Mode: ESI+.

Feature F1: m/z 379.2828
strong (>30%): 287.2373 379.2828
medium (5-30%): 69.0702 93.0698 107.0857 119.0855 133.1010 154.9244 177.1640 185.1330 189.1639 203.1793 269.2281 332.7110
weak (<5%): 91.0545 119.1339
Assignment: Best ion formula, uncertain: C23H39O4+. A better scan would help confirm this. Confidence 0.77. Retention time: 466 s.
Peak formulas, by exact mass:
379.2828 precursor
287.2373 C20H31O+
203.1793 C15H23+
189.1639 C14H21+
185.1330 C14H17+
177.1640 C13H21+
133.1010 C10H13+
119.0855 C9H11+
107.0857 C8H11+
93.0698 C7H9+
91.0545 C7H7+
69.0702 C5H9+

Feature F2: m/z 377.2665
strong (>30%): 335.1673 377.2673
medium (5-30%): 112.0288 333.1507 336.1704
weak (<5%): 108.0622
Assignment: Ion formula C21H38NaO4+; adduct and structure open. This ion alone may not settle the call. Retention time: 467 s.

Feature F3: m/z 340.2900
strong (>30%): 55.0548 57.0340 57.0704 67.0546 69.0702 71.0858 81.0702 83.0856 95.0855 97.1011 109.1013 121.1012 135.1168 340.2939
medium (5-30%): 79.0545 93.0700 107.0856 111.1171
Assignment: Fragments with one fitting formula: 135.1168 C10H15+, 121.1012 C9H13+, 111.1171 C8H15+, 109.1013 C8H13+, 107.0856 C8H11+, 97.1011 C7H13+, 95.0855 C7H11+, 93.0700 C7H9+, 83.0856 C6H11+, 81.0702 C6H9+, 79.0545 C6H7+, 71.0858 C5H11+, 69.0702 C5H9+, 67.0546 C5H7+, 57.0704 C4H9+, 57.0340 C3H5O+, 55.0548 C4H7+. Retention time: 458 s.

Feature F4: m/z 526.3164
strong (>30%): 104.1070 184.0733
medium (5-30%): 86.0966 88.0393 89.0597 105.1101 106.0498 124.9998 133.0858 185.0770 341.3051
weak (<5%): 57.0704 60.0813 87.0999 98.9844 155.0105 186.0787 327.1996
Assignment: Fragments with one fitting formula: 133.0858 C6H13O3+, 106.0498 C3H8NO3+, 104.1070 C5H14NO+, 89.0597 C4H9O2+, 88.0393 C3H6NO2+, 86.0966 C5H12N+. Often a marker: 104.1070 (choline), 89.0597 (polyethylene glycol unit); isomers are possible. Retention time: 448 s.

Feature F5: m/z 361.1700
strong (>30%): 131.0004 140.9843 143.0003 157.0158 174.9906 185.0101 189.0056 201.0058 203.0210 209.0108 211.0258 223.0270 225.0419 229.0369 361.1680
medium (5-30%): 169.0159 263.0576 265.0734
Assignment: Likely nickel adduct ion: NiC17H35O2S+. Confidence 0.69. Retention time: 460 s.

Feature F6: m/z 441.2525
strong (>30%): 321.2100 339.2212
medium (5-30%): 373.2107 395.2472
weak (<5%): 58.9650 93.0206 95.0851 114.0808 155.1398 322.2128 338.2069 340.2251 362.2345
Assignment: Mass differences fit CH2O2 to 395.2472. Tentative formulas, best first: C21H37N4O4S+ (score 0.36, explains 82%). Retention time: 460 s.

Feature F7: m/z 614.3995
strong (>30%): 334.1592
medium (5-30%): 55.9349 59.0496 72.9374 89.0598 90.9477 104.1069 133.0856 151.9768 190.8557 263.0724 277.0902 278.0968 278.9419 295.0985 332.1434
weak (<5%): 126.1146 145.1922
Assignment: Fragments with one fitting formula: 104.1069 C5H14NO+, 89.0598 C4H9O2+, 59.0496 C3H7O+. Retention time: 465 s.

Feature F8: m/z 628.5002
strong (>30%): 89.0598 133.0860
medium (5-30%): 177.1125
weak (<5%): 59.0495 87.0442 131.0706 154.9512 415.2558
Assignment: [M+NH4]+ of C32H66O10; a weak lead is CCCCCCCCCCCCCCOCCOCCOCCOCCOCCOCCOCCOCCOCCO or something close to it. Likely class: Organooxygen compounds. Confidence 0.66. Retention time: 454 s.
Peak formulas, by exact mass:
177.1125 C8H17O4+
133.0860 C6H13O3+
89.0598 C4H9O2+
Structure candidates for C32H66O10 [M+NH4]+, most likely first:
CCCCCCCCCCCCCCOCCOCCOCCOCCOCCOCCOCCOCCOCCO: 0.66
none of these: 0.34

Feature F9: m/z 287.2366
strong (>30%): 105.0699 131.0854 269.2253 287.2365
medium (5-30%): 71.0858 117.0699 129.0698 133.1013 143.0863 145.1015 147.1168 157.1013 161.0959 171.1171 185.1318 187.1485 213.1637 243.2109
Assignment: Ion formula C20H31O+; adduct and structure open. Confidence 1.00. Retention time: 462 s.
Peak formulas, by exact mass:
287.2365 precursor
243.2109 C18H27+
213.1637 C16H21+
187.1485 C14H19+
185.1318 C14H17+
171.1171 C13H15+
161.0959 C11H13O+
157.1013 C12H13+
147.1168 C11H15+
145.1015 C11H13+
143.0863 C11H11+
133.1013 C10H13+
131.0854 C10H11+
129.0698 C10H9+
117.0699 C9H9+
105.0699 C8H9+
71.0858 C5H11+

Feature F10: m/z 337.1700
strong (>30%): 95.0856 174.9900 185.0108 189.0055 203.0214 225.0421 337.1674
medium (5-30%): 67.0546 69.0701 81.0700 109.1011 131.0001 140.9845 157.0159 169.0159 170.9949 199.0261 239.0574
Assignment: Fragments with one fitting formula: 109.1011 C8H13+, 95.0856 C7H11+, 81.0700 C6H9+, 69.0701 C5H9+, 67.0546 C5H7+. Retention time: 465 s.

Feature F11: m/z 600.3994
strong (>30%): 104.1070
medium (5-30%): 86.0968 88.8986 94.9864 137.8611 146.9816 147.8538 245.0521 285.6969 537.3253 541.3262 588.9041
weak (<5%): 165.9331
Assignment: Ion C30H60NNaO7P+, likely [M+Na]+ of C30H60NO7P; structure open. Likely class: Glycerophospholipids. Confidence 0.94. Retention time: 453 s.
Peak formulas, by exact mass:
541.3262 C27H51NaO7P+
146.9816 C2H5NaO4P+
104.1070 C5H14NO+
86.0968 C5H12N+

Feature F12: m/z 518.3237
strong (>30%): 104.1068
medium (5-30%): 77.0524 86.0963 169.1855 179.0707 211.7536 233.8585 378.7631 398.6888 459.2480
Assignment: A weak lead: LPC 16:0, C24H50NO7P, [M+Na]+. Confidence 0.70. Retention time: 452 s.
Peak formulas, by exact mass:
459.2480 C21H41NaO7P+
179.0707 C10H11O3+
104.1068 C5H14NO+
86.0963 C5H12N+

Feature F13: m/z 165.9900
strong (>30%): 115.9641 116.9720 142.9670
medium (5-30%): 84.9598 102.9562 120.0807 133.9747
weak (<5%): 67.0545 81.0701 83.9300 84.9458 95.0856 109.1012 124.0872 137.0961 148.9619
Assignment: Reads as inorganic or metal-containing ion. Confidence 0.80. Retention time: 445 s.

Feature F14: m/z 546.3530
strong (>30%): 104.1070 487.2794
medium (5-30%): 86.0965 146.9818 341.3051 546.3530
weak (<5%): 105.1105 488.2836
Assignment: Ion C26H54NNaO7P+, likely [M+Na]+ of C26H54NO7P; structure open. Likely class: Glycerophospholipids. Confidence 0.98. Retention time: 465 s.
Peak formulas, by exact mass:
546.3530 precursor
487.2794 C23H45NaO7P+
341.3051 C21H41O3+
146.9818 C2H5NaO4P+
104.1070 C5H14NO+
86.0965 C5H12N+

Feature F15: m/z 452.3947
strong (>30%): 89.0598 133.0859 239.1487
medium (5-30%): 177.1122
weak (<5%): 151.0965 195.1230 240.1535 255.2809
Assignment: [M+NH4]+ of C24H50O6; probably CCCCCCCCCCCCCCOCCOCCOCCOCCOCCO or a near isomer. Likely class: Organooxygen compounds. Confidence 0.75. Retention time: 459 s.
Peak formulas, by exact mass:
239.1487 C10H23O6+
195.1230 C8H19O5+
151.0965 C6H15O4+
Structure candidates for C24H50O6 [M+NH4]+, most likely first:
CCCCCCCCCCCCCCOCCOCCOCCOCCOCCO: 0.75
none of these: 0.25

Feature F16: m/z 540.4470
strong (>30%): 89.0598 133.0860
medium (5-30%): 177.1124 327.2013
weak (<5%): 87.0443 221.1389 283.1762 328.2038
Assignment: [M+NH4]+ of C28H58O8; a weak lead is CCCCCCCCCCCCCCOCCOCCOCCOCCOCCOCCOCCO or something close to it. Likely class: Organooxygen compounds. Confidence 0.61. Retention time: 456 s.
Peak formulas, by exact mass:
327.2013 C14H31O8+
Structure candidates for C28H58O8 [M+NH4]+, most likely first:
CCCCCCCCCCCCCCOCCOCCOCCOCCOCCOCCOCCO: 0.61
none of these: 0.39

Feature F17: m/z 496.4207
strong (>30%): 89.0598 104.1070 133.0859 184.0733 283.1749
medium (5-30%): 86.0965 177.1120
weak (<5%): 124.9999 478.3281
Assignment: Fragments with one fitting formula: 133.0859 C6H13O3+, 104.1070 C5H14NO+, 89.0598 C4H9O2+, 86.0965 C5H12N+. Often a marker: 133.0859 (polyethylene glycol unit), 104.1070 (choline), 89.0598 (polyethylene glycol unit); isomers are possible. Retention time: 457 s.

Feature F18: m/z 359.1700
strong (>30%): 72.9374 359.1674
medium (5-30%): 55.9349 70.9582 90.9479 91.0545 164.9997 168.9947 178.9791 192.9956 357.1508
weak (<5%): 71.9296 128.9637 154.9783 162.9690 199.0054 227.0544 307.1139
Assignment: Likely iron adduct ion: FeC17H35O2S+. Confidence 0.81. Retention time: 463 s.

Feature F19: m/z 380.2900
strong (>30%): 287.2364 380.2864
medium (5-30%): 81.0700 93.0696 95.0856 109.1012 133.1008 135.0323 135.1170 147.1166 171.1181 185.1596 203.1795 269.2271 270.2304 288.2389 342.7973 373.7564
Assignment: Fragments with one fitting formula: 147.1166 C11H15+, 135.1170 C10H15+, 133.1008 C10H13+, 109.1012 C8H13+, 95.0856 C7H11+, 93.0696 C7H9+, 81.0700 C6H9+. Retention time: 465 s.

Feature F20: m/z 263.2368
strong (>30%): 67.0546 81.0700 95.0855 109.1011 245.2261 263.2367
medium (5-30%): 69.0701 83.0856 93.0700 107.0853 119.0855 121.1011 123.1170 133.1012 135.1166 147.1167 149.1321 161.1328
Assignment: Ion formula C18H31O+; adduct and structure open. Likely class: Fatty Acyls. Confidence 1.00. Retention time: 468 s.
Peak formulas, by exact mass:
263.2367 precursor
245.2261 C18H29+
161.1328 C12H17+
149.1321 C11H17+
147.1167 C11H15+
135.1166 C10H15+
133.1012 C10H13+
123.1170 C9H15+
121.1011 C9H13+
119.0855 C9H11+
109.1011 C8H13+
107.0853 C8H11+
95.0855 C7H11+
93.0700 C7H9+
83.0856 C6H11+
81.0700 C6H9+
69.0701 C5H9+
67.0546 C5H7+

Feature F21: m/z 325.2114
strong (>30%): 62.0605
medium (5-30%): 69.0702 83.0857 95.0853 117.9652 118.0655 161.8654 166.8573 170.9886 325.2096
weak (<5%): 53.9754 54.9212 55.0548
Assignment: Tentative formulas, best first: C17H29N2O4+ (score 0.54, explains 61%). If C17H29N2O4+: peaks explained: 118.0655 C8H8N+, 95.0853 C7H11+, 83.0857 C6H11+, 69.0702 C5H9+, 62.0605 C2H8NO+, 55.0548 C4H7+. Retention time: 468 s.

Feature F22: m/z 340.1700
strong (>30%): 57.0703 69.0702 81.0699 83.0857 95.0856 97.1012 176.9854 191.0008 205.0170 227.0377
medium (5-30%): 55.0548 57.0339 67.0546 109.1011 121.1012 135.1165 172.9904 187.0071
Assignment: Fragments with one fitting formula: 135.1165 C10H15+, 121.1012 C9H13+, 109.1011 C8H13+, 97.1012 C7H13+, 95.0856 C7H11+, 83.0857 C6H11+, 81.0699 C6H9+, 69.0702 C5H9+, 67.0546 C5H7+, 57.0703 C4H9+, 57.0339 C3H5O+, 55.0548 C4H7+. Retention time: 467 s.

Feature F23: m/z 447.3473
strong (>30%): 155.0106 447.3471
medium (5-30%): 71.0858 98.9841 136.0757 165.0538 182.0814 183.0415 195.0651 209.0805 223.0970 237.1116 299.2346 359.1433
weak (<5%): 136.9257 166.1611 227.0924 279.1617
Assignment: Best ion formula, uncertain: C28H47O4+. A better scan would help confirm this. Retention time: 459 s.

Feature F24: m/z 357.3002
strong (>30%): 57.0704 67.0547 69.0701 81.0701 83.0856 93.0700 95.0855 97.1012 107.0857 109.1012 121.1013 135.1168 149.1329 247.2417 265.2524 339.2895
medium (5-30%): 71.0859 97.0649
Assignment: A weak lead: MG 18:1, C21H40O4, [M+H]+. Confidence 0.51. Retention time: 460 s.
Peak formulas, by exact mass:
339.2895 C21H39O3+
265.2524 C18H33O+
247.2417 C18H31+
149.1329 C11H17+
135.1168 C10H15+
121.1013 C9H13+
109.1012 C8H13+
107.0857 C8H11+
97.1012 C7H13+
97.0649 C6H9O+
95.0855 C7H11+
93.0700 C7H9+
83.0856 C6H11+
81.0701 C6H9+
71.0859 C5H11+
69.0701 C5H9+
67.0547 C5H7+
57.0704 C4H9+

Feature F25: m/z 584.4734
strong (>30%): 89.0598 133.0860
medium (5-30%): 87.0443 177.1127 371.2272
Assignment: [M+NH4]+ of C30H62O9; a weak lead is CCCCCCCCCCCCCCOCCOCCOCCOCCOCCOCCOCCOCCO or something close to it. Likely class: Organooxygen compounds. Confidence 0.60. Retention time: 455 s.
Peak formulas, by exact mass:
371.2272 C16H35O9+
177.1127 C8H17O4+
133.0860 C6H13O3+
89.0598 C4H9O2+
87.0443 C4H7O2+
Structure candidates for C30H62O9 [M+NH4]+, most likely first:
CCCCCCCCCCCCCCOCCOCCOCCOCCOCCOCCOCCOCCO: 0.60
none of these: 0.40

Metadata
Source: Mus musculus
Instrument: Q Exactive
Material: jejunum
Method: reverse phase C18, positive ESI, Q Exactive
Extract: methanol-water (1:1)
Data set: ABX 3D Mouse Plates 1-16
Keywords: 3DMouse
Repository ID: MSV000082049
